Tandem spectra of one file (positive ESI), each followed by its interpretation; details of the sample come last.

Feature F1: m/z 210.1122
	96.0442 532 C5H6NO+ loss of C6H10O2
	186.9633 83
	192.1014 80 C11H14NO2+ loss of H2O
	210.1116 999 C11H16NO3+ precursor
ID: Ion C11H16NO3+, likely [M+H]+ of C11H15NO3; structure open. RT = 1.2 min

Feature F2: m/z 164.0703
	122.0606 118 C7H8NO+ loss of C2H2O
	139.9821 60
	146.0599 95 C9H8NO+ loss of H2O
	161.9282 36
	164.0703 999 C9H10NO2+ precursor
ID: Ion C9H10NO2+, likely [M+H]+ of C9H9NO2; structure open. RT = 1.2 min.
Structure candidates for C9H9NO2 [M+H]+, most likely first: 7-Hydroxy-3,4-dihydrocarbostyril, O=C1CCc2ccc(O)cc2N1 0.27; 2-azaspiro[4.5]deca-6,9-diene-3,8-dione, O=C1C=CC2(C=C1)CNC(=O)C2 0.09; 1-(2H-furo[2,3-c]pyridin-6-yl)ethanone, CC(=O)N1C=CC2=CCOC2=C1 0.07; none of these 0.57

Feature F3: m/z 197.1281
	84.0807 367 C5H10N+ loss of C5H7NO2
	113.9632 38
	114.0377 40
	130.0860 151 C6H12NO2+ (piece *CCCCC(N)C(=O)O)
	130.8707 35
	134.0961 999 C9H12N+ loss of CH5NO2
	174.9845 45
	192.9734 33
	197.1283 186 C10H17N2O2+ precursor
ID: [M+H]+ of C10H16N2O2, probably alpha-Amino-1H-pyrrole-1-hexanoic acid, NC(CCCCn1cccc1)C(=O)O. Class: Carboxylic acids and derivatives. RT = 1.4 min.
Structure candidates for C10H16N2O2 [M+H]+, most likely first: alpha-Amino-1H-pyrrole-1-hexanoic acid, NC(CCCCn1cccc1)C(=O)O 0.72; none of these 0.28

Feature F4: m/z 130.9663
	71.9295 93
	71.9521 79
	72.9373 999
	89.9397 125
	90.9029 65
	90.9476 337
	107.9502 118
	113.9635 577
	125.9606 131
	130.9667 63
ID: Reads as inorganic or metal-containing ion. RT = 1.4 min

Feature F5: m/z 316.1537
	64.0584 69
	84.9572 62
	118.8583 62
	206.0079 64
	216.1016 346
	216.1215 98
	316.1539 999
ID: Tentative composition C18H22NO4+. RT = 1.4 min

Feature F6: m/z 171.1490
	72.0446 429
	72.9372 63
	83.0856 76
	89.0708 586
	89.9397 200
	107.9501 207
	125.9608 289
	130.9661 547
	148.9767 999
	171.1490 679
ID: Tentative composition C9H19N2O+. Much of the strong signal is not assigned to this ion. RT = 1.4 min

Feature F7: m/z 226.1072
	55.0547 145 C4H7+ loss of C7H9NO4
	64.0359 36
	83.0493 54 C5H7O+ loss of C6H9NO3
	90.9764 56
	97.0285 54 C5H5O2+ loss of C6H11NO2
	101.0596 248 C5H9O2+ loss of C6H7NO2
	126.0548 521 C6H8NO2+ loss of C5H8O2
	129.0654 36
	157.0609 247
	226.1074 999 C11H16NO4+ precursor
ID: Tentative composition C11H16NO4+. RT = 1.5 min.
Structure candidates for C11H15NO4 [M+H]+, most likely first: 5-(3-hydroxy-2-methyl-4-oxo-1-pyridinyl)pentanoic acid, Cc1c(O)c(=O)ccn1CCCCC(=O)O 0.35; none of these 0.65

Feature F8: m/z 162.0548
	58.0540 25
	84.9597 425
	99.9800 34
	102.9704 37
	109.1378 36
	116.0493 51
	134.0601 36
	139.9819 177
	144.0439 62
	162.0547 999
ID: Tentative composition C9H8NO2+. RT = 1.5 min

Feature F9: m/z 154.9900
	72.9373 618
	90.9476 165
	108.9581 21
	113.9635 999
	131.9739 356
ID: Reads as inorganic or metal-containing ion. RT = 1.5 min

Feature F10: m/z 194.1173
	58.0655 176 C3H8N+ loss of C8H8O2
	107.0490 22
	111.9682 16
	128.1624 13
	135.0437 629 C8H7O2+ loss of C3H9N
	136.0471 18
	194.1171 999 C11H16NO2+ precursor
ID: Tentatively (4-carboxyphenyl)methyl-trimethylazanium, C[N+](C)(C)Cc1ccc(C(=O)O)cc1 (C11H16NO2, [M]+). RT = 1.6 min.
Structure candidates for C11H16NO2 [M]+, most likely first: (4-carboxyphenyl)methyl-trimethylazanium, C[N+](C)(C)Cc1ccc(C(=O)O)cc1 0.58; (3-carboxyphenyl)methyl-trimethylazanium, C[N+](C)(C)Cc1cccc(C(=O)O)c1 0.06; none of these 0.36

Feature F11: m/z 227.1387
	86.0965 60 C5H12N+ loss of C6H7NO3
	97.0282 81 C5H5O2+ loss of C6H14N2O
	101.0595 53 C5H9O2+ loss of C6H10N2O
	114.0549 68 C5H8NO2+ loss of C6H11NO
	126.0547 229 C6H8NO2+ loss of C5H11NO
	129.0657 50 C5H9N2O2+ loss of C6H10O
	132.1157 44
	157.0605 999 C6H9N2O3+ loss of C5H10
	181.8365 54
	200.0725 52
ID: Tentatively pentobarbital, CCCC(C)C1(CC)C(=O)NC(=O)NC1=O (C11H18N2O3, [M+H]+). RT = 1.7 min.
Structure candidates for C11H18N2O3 [M+H]+, most likely first: pentobarbital, CCCC(C)C1(CC)C(=O)NC(=O)NC1=O 0.61; Amobarbital, CCC1(CCC(C)C)C(=O)N=C(O)NC1=O 0.14; 5-ethyl-5-pentan-3-yl-1,3-diazinane-2,4,6-trione, CCC(CC)C1(CC)C(=O)NC(=O)NC1=O 0.08; none of these 0.17

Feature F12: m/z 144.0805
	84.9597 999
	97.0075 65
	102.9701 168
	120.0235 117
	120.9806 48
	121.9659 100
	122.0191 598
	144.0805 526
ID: Tentative composition C10H10N+. The call may need more than this one scan. Much of the strong signal is not assigned to this ion. RT = 1.7 min

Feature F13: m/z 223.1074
	62.9693 55
	123.0548 110 C6H7N2O+ loss of C5H8O2
	152.0616 53
	178.1221 80
	180.1012 197 C10H14NO2+ loss of HNCO
	223.1084 999 C11H15N2O3+ precursor
ID: Ion C11H15N2O3+, likely [M+H]+ of C11H14N2O3; structure open. RT = 1.8 min

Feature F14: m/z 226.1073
	55.0546 72 C4H7+ loss of C7H9NO4
	83.0489 52 C5H7O+ loss of C6H9NO3
	90.9770 40
	101.0597 220 C5H9O2+ loss of C6H7NO2
	126.0548 651 C6H8NO2+ loss of C5H8O2
	129.0651 46
	157.0607 331
	226.1075 999 C11H16NO4+ precursor
ID: Tentative composition C11H16NO4+. RT = 1.8 min.
Structure candidates for C11H15NO4 [M+H]+, most likely first: 5-(3-hydroxy-2-methyl-4-oxo-1-pyridinyl)pentanoic acid, Cc1c(O)c(=O)ccn1CCCCC(=O)O 0.35; none of these 0.65

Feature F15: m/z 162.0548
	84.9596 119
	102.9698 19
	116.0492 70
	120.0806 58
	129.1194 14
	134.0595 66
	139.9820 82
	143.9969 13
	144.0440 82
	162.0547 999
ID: Tentative composition C9H8NO2+. RT = 1.8 min

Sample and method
Sample origin: Rattus
MS platform: Q Exactive
Preparation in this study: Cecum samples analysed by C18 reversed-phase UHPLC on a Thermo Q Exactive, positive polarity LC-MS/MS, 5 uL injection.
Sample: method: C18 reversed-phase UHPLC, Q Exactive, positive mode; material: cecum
Dataset: SEED - Rat Cecum
Keywords: SEED, CMI, rat, cecum
MassIVE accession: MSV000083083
